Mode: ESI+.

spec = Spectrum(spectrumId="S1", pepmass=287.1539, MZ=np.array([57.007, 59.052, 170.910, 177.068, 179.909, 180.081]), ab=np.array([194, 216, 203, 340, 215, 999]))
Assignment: Best ion formula, uncertain: C20H19N2+. A better scan would help confirm this. Observed at 70 s. CE 50.

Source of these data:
Source: Homo sapiens (uninfected)
Mass spectrometer: Thermo Orbitrap Exploris 240
Treatment: vehicle (DMSO)
Time: 12 h
Material: red blood cells
Health: uninfected
This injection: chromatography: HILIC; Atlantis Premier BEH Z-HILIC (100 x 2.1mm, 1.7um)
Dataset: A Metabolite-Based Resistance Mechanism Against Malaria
